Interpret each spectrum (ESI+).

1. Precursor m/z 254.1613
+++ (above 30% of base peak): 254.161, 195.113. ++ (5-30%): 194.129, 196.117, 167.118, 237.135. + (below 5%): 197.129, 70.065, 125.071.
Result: [M+H]+ of C11H19N5O2; a weak lead is Verpacamide A, NC(N)=NCCCC1NC(=O)C2CCCN2C1=O or something close to it. Likely class: Carboxylic acids and derivatives. Confidence 0.60. Retention 0.4 min.
Fragment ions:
254.161 = precursor
237.135 = C11H17N4O2+
195.113 = C10H15N2O2+
194.129 = C10H16N3O+
167.118 = C9H15N2O+
Chance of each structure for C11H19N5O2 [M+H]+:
Verpacamide A, NC(N)=NCCCC1NC(=O)C2CCCN2C1=O 60%
none of these 40%

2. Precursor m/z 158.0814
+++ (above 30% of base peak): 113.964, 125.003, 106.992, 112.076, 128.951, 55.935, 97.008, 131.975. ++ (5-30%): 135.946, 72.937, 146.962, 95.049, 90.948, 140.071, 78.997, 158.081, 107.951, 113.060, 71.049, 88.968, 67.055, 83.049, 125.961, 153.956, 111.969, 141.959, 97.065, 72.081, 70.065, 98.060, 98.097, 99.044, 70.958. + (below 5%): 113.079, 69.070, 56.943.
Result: C7H12NO3+; most likely C7H11NO3 as [M+H]+. No structure assigned. Much of the strong signal is not assigned to this ion. Retention 0.5 min.

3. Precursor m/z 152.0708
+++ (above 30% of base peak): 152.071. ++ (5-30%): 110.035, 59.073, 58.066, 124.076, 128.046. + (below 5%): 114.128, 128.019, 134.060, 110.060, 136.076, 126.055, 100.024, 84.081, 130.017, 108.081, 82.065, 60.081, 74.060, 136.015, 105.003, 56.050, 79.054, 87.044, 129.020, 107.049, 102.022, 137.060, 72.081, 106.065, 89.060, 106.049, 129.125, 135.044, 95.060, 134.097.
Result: Tentative composition C8H10NO2+. Retention 0.3 min.

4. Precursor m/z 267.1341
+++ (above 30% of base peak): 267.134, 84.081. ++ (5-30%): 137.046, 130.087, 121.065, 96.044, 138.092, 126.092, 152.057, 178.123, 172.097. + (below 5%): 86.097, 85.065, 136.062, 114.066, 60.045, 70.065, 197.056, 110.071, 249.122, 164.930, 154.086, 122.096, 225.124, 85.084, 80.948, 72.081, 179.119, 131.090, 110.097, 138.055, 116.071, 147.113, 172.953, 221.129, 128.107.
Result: Ion formula C13H19N2O4+; adduct and structure open. Likely class: Carboxylic acids and derivatives. This scan alone may not settle the call. Confidence 0.94. Retention 0.4 min.
Fragment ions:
267.134 = precursor
225.124 = C11H17N2O3+
197.056 = C8H9N2O4+
178.123 = C11H16NO+
172.097 = C8H14NO3+
154.086 = C8H12NO2+
138.092 = C8H12NO+
130.087 = C6H12NO2+
126.092 = C7H12NO+
122.096 = C8H12N+
121.065 = C8H9O+
96.044 = C5H6NO+
86.097 = C5H12N+
85.065 = C5H9O+
84.081 = C5H10N+
72.081 = C4H10N+
70.065 = C4H8N+
60.045 = C2H6NO+
Chance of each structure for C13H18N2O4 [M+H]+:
CC(=O)NC(CCCCn1ccc(=O)cc1)C(=O)O (in silico) 10%
CC(=O)NC(CCCC[n+]1cccc(O)c1)C(=O)[O-] (in silico) 3%
none of these 87%

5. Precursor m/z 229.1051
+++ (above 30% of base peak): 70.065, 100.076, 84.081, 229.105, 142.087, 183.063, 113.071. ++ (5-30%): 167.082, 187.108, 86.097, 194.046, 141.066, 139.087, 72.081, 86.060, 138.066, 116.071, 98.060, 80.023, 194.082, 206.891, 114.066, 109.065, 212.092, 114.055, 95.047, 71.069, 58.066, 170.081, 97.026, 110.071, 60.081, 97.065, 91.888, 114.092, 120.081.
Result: Losses from the precursor: C2H6O to 183.063. By mass alone: 170.081 C8H12NO3+, 139.087 C7H11N2O+, 138.066 C6H8N3O+, 120.081 C8H10N+, 114.066 C4H8N3O+, 113.071 C5H9N2O+, 110.071 C5H8N3+, 100.076 C5H10NO+, 98.060 C5H8NO+, 86.097 C5H12N+, 86.060 C4H8NO+, 84.081 C5H10N+, 72.081 C4H10N+, 70.065 C4H8N+, 60.081 C3H10N+, 58.066 C3H8N+. Often a marker: 86.097 (leucine or isoleucine immonium), 84.081 (lysine or pipecolate immonium), 70.065 (proline immonium); isomers are possible. No confident formula. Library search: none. Retention 0.5 min.

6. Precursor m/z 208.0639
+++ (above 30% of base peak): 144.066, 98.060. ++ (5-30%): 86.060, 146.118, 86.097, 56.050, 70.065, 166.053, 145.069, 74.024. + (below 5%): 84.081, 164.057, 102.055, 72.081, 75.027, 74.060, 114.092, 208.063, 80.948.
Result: [M+H]+ of C7H13NO4S; best candidate, uncertain: N-Acetylmethionine sulfoxide, CC(=O)NC(CCS(C)=O)C(=O)O. Likely class: Carboxylic acids and derivatives. Confidence 0.63. Retention 0.3 min.
Fragment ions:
208.063 = precursor
166.053 = C5H12NO3S+
144.066 = C6H10NO3+
98.060 = C5H8NO+
86.097 = C5H12N+
86.060 = C4H8NO+
84.081 = C5H10N+
74.024 = C2H4NO2+
70.065 = C4H8N+
56.050 = C3H6N+
Chance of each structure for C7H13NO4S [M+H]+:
N-Acetylmethionine sulfoxide, CC(=O)NC(CCS(C)=O)C(=O)O 63%
none of these 37%

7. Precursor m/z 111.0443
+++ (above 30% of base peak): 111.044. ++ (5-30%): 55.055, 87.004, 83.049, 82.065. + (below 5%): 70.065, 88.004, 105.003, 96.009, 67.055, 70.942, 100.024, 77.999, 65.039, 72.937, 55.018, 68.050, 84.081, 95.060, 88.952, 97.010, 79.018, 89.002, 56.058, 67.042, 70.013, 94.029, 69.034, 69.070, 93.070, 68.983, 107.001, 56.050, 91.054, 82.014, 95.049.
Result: Losses from the precursor: CO to 83.049, CO2 to 67.055. By mass alone: 83.049 C5H7O+, 67.055 C5H7+, 65.039 C5H5+, 55.055 C4H7+, 55.018 C3H3O+. No confident formula. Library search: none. Retention 0.4 min.

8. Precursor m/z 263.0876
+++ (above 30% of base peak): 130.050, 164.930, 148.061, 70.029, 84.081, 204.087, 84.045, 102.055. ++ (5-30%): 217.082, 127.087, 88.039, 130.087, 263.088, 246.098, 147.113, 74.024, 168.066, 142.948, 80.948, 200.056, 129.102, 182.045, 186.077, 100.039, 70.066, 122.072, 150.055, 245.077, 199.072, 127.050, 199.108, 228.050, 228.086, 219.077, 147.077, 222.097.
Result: [M+H]+ of C9H14N2O7; a weak lead is Asp-Glu, NC(CC(=O)O)C(=O)NC(CCC(=O)O)C(=O)O or something close to it. Confidence 0.67. Retention 0.3 min.
Fragment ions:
263.088 = precursor
245.077 = C9H13N2O6+
228.050 = C9H10NO6+
217.082 = C8H13N2O5+
204.087 = C8H14NO5+
200.056 = C8H10NO5+
199.072 = C8H11N2O4+
186.077 = C8H12NO4+
182.045 = C8H8NO4+
168.066 = C8H10NO3+
150.055 = C8H8NO2+
148.061 = C5H10NO4+
147.113 = C6H15N2O2+
147.077 = C5H11N2O3+
130.087 = C6H12NO2+
130.050 = C5H8NO3+
129.102 = C6H13N2O+
127.087 = C6H11N2O+
127.050 = C5H7N2O2+
102.055 = C4H8NO2+
100.039 = C4H6NO2+
88.039 = C3H6NO2+
84.081 = C5H10N+
84.045 = C4H6NO+
74.024 = C2H4NO2+
70.066 = C4H8N+
70.029 = C3H4NO+

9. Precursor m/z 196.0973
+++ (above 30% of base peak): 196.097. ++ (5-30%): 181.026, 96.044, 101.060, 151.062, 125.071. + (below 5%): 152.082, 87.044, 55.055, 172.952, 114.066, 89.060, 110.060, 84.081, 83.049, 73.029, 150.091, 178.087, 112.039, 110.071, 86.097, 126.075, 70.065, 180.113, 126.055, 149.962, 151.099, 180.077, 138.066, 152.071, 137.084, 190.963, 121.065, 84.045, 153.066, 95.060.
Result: C10H14NO3+; most likely C10H13NO3 as [M+H]+. No structure assigned. This scan alone may not settle the call. Confidence 0.74. Retention 0.4 min.
Fragment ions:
196.097 = precursor
178.087 = C10H12NO2+
152.071 = C8H10NO2+
150.091 = C9H12NO+
126.055 = C6H8NO2+
121.065 = C8H9O+
112.039 = C5H6NO2+
110.060 = C6H8NO+
101.060 = C5H9O2+
96.044 = C5H6NO+
89.060 = C4H9O2+
87.044 = C4H7O2+
84.081 = C5H10N+
84.045 = C4H6NO+
83.049 = C5H7O+
73.029 = C3H5O2+
70.065 = C4H8N+
55.055 = C4H7+

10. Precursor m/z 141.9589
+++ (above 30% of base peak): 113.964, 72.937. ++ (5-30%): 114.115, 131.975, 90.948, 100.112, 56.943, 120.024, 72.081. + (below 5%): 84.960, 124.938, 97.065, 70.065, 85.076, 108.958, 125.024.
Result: Reads as inorganic or metal-containing ion. Confidence 0.80. Retention 0.4 min.

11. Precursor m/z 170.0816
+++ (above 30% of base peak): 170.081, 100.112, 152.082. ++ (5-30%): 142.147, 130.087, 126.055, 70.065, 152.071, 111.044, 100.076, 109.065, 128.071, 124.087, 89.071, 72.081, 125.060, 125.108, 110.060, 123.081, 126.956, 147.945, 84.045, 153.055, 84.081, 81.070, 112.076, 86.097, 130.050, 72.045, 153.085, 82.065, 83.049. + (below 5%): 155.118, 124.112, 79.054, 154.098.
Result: Tentative composition C8H12NO3+. Retention 0.3 min.

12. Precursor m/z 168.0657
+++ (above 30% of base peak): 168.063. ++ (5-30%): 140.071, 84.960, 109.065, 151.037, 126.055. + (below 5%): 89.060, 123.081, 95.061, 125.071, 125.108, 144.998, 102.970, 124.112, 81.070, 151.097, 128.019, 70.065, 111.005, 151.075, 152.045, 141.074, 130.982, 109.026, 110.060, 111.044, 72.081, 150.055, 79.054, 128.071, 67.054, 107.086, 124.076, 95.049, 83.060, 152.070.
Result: Losses from the precursor: CO to 140.071, C2H2O to 126.055. By mass alone: 152.045 C6H6N3O2+, 140.071 C7H10NO2+, 128.071 C6H10NO2+, 126.055 C6H8NO2+, 111.044 C6H7O2+, 110.060 C6H8NO+, 109.065 C7H9O+, 95.061 C5H7N2+, 89.060 C4H9O2+, 81.070 C6H9+, 79.054 C6H7+, 70.065 C4H8N+. Often a marker: 89.060 (polyethylene glycol unit); isomers are possible. No confident formula. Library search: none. Retention 0.4 min.

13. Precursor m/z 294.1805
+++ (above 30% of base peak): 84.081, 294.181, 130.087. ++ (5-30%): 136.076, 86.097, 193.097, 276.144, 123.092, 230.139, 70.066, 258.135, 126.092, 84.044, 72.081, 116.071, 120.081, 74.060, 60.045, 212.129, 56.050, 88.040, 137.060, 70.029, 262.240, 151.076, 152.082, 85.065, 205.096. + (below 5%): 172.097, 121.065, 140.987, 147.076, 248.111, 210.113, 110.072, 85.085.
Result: Tentative composition C15H24N3O3+. Confidence 0.56. Retention 0.4 min.
Fragment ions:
294.181 = precursor
212.129 = C11H18NO3+
210.113 = C11H16NO3+
193.097 = C10H13N2O2+
172.097 = C8H14NO3+
152.082 = C7H10N3O+
151.076 = C9H11O2+
147.076 = C5H11N2O3+
137.060 = C8H9O2+
136.076 = C8H10NO+
130.087 = C6H12NO2+
126.092 = C7H12NO+
121.065 = C8H9O+
120.081 = C8H10N+
116.071 = C5H10NO2+
110.072 = C5H8N3+
88.040 = C3H6NO2+
86.097 = C5H12N+
85.065 = C5H9O+
84.081 = C5H10N+
84.044 = C4H6NO+
74.060 = C3H8NO+
72.081 = C4H10N+
70.066 = C4H8N+
70.029 = C3H4NO+
60.045 = C2H6NO+
56.050 = C3H6N+

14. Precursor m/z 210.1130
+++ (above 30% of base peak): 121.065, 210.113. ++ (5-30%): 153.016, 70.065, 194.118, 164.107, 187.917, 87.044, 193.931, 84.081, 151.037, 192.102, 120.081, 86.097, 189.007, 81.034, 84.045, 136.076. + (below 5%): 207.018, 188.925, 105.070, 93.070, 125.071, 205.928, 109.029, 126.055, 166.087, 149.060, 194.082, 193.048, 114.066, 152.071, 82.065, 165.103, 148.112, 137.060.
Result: C11H16NO3+; most likely C11H15NO3 as [M+H]+. No structure assigned. Confidence 0.80. Retention 0.5 min.
Fragment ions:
210.113 = precursor
194.082 = C10H12NO3+
192.102 = C11H14NO2+
166.087 = C9H12NO2+
164.107 = C10H14NO+
149.060 = C9H9O2+
136.076 = C8H10NO+
126.055 = C6H8NO2+
121.065 = C8H9O+
120.081 = C8H10N+
109.029 = C6H5O2+
105.070 = C8H9+
93.070 = C7H9+
87.044 = C4H7O2+
86.097 = C5H12N+
84.081 = C5H10N+
84.045 = C4H6NO+
81.034 = C5H5O+
70.065 = C4H8N+

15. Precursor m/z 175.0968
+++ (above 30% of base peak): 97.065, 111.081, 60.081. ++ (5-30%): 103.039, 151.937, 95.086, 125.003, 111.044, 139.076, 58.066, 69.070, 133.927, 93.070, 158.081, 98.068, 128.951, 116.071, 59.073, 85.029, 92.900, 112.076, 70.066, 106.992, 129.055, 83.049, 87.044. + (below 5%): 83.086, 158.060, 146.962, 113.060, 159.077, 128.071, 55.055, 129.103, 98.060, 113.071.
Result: C8H15O4+; most likely C8H14O4 as [M+H]+. No structure assigned. Confidence 0.81. Retention 0.4 min.
Fragment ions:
139.076 = C8H11O2+
129.055 = C6H9O3+
111.081 = C7H11O+
111.044 = C6H7O2+
103.039 = C4H7O3+
97.065 = C6H9O+
95.086 = C7H11+
93.070 = C7H9+
87.044 = C4H7O2+
85.029 = C4H5O2+
83.086 = C6H11+
83.049 = C5H7O+
69.070 = C5H9+

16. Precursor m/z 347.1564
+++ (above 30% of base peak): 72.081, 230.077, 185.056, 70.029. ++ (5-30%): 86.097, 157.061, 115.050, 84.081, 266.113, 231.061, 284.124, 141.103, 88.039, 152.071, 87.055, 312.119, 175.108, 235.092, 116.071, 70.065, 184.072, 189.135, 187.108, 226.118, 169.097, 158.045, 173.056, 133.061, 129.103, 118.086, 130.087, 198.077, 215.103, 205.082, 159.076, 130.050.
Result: C13H23N4O7+; most likely C13H22N4O7 as [M+H]+. No structure assigned. Confidence 0.90. Retention 0.4 min.
Fragment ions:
312.119 = C13H18N3O6+
284.124 = C12H18N3O5+
266.113 = C12H16N3O4+
235.092 = C8H15N2O6+
231.061 = C8H11N2O6+
230.077 = C8H12N3O5+
226.118 = C10H16N3O3+
215.103 = C9H15N2O4+
205.082 = C7H13N2O5+
198.077 = C9H12NO4+
189.135 = C7H17N4O2+
187.108 = C8H15N2O3+
185.056 = C7H9N2O4+
184.072 = C7H10N3O3+
175.108 = C7H15N2O3+
173.056 = C6H9N2O4+
169.097 = C8H13N2O2+
159.076 = C6H11N2O3+
158.045 = C6H8NO4+
157.061 = C6H9N2O3+
152.071 = C8H10NO2+
141.103 = C7H13N2O+
133.061 = C4H9N2O3+
130.087 = C6H12NO2+
130.050 = C5H8NO3+
129.103 = C6H13N2O+
118.086 = C5H12NO2+
116.071 = C5H10NO2+
115.050 = C4H7N2O2+
88.039 = C3H6NO2+
87.055 = C3H7N2O+
86.097 = C5H12N+
84.081 = C5H10N+
72.081 = C4H10N+
70.065 = C4H8N+
70.029 = C3H4NO+
Chance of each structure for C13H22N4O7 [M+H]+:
Asp-Asn-Val, CC(C)C(NC(=O)C(CC(N)=O)NC(=O)C(N)CC(=O)O)C(=O)O 7%
Asn-Asp-Val, CC(C)C(NC(=O)C(CC(=O)O)NC(=O)C(N)CC(N)=O)C(=O)O 6%
none of these 87%

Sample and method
Sample origin: Mus musculus
Instrument: Q Exactive
Preparation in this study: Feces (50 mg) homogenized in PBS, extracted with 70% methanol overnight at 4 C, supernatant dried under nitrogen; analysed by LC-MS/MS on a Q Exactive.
This injection: material: feces; treatment: mono-colonized with Enterococcus faecalis
Dataset: Mono-Colonized GF Reporter Mice
Keywords: Germ-free, Mouse
